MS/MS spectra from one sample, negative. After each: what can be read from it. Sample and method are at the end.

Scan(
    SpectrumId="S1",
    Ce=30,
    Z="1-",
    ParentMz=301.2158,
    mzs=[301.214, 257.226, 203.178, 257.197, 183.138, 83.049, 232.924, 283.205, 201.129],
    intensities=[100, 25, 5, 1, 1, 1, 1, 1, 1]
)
A weak lead: FA 20:5, C20H30O2, [M-H]-. (p = 0.54). RT = 1.4 min.
Peak formulas, by exact mass: 183.138 = C11H19O2-; 203.178 = C15H23- (loss of C5H6O2); 257.226 = C19H29- (loss of CO2); 301.214 = C20H29O2- (precursor)

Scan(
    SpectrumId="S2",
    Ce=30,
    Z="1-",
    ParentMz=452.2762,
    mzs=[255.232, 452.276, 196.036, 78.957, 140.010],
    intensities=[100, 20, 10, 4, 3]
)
Likely the lipid LPE 16:0 (C21H44NO7P, [M-H]-). (p = 0.78). RT = 1.4 min.
Peak formulas, by exact mass: 196.036 = C5H11NO5P-; 255.232 = C16H31O2-; 452.276 = C21H43NO7P- (precursor)

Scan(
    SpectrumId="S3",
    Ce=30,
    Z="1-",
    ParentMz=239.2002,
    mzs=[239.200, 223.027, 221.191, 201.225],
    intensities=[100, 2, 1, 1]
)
Ion formula probably C15H27O2-. RT = 1.4 min

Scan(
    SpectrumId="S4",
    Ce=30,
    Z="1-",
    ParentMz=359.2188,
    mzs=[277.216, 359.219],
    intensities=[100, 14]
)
Ion formula probably C22H31O4-. This ion alone may not settle the call. (p = 0.59). RT = 1.4 min.
Peak formulas, by exact mass: 277.216 = C18H29O2- (loss of C4H2O2); 359.219 = C22H31O4- (precursor)

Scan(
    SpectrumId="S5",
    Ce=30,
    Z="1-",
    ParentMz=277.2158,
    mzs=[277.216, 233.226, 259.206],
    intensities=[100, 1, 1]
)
Ion C18H29O2-, likely [M-H]- of C18H30O2; structure open. Class: Fatty Acyls. (p = 0.95). RT = 1.5 min.
Peak formulas, by exact mass: 233.226 = C17H29- (loss of CO2); 259.206 = C18H27O- (loss of H2O); 277.216 = C18H29O2- (precursor)

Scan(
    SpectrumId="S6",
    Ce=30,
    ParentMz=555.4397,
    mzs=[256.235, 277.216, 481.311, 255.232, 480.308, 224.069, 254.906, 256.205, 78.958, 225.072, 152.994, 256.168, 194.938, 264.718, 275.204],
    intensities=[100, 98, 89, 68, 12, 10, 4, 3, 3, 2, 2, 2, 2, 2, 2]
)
The ion is C36H59O4-. This ion alone may not settle the call. Some main peaks are unassigned, so the spectrum may be mixed. The spectrum may be mixed. RT = 1.5 min

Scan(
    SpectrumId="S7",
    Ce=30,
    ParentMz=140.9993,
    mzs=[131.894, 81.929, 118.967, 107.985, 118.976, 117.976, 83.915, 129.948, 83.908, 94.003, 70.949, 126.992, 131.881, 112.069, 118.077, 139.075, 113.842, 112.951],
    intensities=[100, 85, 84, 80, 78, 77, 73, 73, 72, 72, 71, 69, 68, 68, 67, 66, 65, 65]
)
Reads as inorganic or metal-containing ion. (p = 0.65) The spectrum may be mixed. RT = 1.5 min

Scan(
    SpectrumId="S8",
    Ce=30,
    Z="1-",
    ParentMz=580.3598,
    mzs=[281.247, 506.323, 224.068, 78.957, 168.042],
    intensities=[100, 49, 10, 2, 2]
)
A weak lead: LPC 18:1, C26H52NO7P, [M+CH3COO]-. (p = 0.57). RT = 1.5 min.
Peak formulas, by exact mass: 224.068 = C7H15NO5P-; 281.247 = C18H33O2-; 506.323 = C25H49NO7P- (loss of C3H6O2)

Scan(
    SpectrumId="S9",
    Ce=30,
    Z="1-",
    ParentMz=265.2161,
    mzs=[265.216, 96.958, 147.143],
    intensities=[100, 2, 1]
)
Ion formula probably C17H29O2-. A better scan would help confirm this. RT = 1.6 min

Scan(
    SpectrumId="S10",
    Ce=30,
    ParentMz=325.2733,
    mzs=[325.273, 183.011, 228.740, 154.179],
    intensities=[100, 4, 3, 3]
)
Ion formula probably C20H37O3-. RT = 1.6 min

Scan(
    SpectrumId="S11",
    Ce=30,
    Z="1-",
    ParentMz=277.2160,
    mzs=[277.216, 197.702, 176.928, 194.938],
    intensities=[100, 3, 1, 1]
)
The ion is C18H29O2-. A better scan would help confirm this. RT = 1.6 min

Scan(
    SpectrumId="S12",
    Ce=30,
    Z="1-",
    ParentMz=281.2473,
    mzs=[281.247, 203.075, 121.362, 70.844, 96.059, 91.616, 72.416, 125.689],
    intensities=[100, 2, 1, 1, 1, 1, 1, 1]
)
Ion formula probably C18H33O2-. A better scan would help confirm this. RT = 1.6 min

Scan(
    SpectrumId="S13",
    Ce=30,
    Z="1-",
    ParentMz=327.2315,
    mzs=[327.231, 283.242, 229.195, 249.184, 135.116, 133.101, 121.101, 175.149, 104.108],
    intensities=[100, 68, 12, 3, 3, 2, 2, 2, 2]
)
A weak lead: FA 22:6, C22H32O2, [M-H]-. (p = 0.51). RT = 1.6 min.
Peak formulas, by exact mass: 229.195 = C17H25- (loss of C5H6O2); 283.242 = C21H31- (loss of CO2); 327.231 = C22H31O2- (precursor)

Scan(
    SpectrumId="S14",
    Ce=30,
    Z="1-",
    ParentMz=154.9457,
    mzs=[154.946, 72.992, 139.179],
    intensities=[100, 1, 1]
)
Ion formula probably C7HCl2-. Possibly formed in the source. RT = 1.6 min

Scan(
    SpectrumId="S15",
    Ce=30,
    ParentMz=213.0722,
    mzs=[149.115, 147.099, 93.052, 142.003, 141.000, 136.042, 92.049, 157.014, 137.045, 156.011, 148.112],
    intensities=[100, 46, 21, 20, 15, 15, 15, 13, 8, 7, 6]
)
No confident formula. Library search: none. The spectrum may be mixed. RT = 1.6 min

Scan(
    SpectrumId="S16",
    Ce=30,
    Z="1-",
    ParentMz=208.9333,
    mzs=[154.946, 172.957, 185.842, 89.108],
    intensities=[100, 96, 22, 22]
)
Reads as inorganic or metal-containing ion. (p = 0.65). RT = 1.7 min

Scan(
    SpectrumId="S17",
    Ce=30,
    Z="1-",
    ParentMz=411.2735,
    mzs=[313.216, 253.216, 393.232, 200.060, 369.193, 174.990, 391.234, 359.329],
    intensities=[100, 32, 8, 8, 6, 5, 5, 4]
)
The ion is C23H39O6-. A better scan would help confirm this. (p = 0.95). RT = 1.7 min.
Peak formulas, by exact mass: 253.216 = C16H29O2-; 313.216 = C21H29O2- (loss of C2H10O4)

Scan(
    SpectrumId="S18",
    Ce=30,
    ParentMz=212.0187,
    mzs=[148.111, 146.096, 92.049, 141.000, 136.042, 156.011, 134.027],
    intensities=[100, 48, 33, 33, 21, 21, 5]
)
No confident formula. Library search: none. The spectrum may be mixed. RT = 1.7 min

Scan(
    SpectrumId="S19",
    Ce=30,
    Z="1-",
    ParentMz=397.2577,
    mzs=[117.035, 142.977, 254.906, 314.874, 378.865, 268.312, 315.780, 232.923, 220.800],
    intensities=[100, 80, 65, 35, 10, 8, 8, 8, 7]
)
Ion formula probably C22H37O6-. A better scan would help confirm this. Some main peaks are unassigned, so the spectrum may be mixed. RT = 1.7 min

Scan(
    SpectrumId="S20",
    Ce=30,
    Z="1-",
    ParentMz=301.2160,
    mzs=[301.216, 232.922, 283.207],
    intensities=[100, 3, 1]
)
Ion formula probably C20H29O2-. A better scan would help confirm this. RT = 1.7 min

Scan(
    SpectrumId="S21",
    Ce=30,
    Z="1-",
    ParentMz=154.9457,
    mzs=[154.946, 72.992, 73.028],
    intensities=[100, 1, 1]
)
Reads as inorganic or metal-containing ion. A better scan would help confirm this. (p = 0.78). RT = 1.7 min

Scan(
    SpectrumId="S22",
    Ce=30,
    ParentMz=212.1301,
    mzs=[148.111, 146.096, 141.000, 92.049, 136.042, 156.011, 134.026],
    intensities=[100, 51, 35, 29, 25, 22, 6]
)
No confident formula. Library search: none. The spectrum may be mixed. RT = 1.8 min

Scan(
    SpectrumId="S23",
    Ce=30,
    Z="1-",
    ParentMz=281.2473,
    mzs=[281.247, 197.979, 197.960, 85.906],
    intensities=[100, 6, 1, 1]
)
Ion formula probably C18H33O2-. RT = 1.8 min

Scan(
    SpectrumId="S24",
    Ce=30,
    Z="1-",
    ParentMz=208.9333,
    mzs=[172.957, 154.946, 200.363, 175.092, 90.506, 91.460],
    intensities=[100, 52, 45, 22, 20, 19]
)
The ion is C7H4Cl3O-. A better scan would help confirm this. RT = 1.8 min

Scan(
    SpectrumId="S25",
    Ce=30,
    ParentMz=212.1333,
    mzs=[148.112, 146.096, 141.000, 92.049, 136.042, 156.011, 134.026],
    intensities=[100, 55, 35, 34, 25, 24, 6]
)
No confident formula. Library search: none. The spectrum may be mixed. RT = 1.8 min

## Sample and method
Sample origin: Homo sapiens
Instrument: Thermo Q Exactive Plus Orbitrap
Material: jejunum lumen supernatant
Time: time point 14
Method: CSH, negative mode
Sample: factor: Time point 14
Title: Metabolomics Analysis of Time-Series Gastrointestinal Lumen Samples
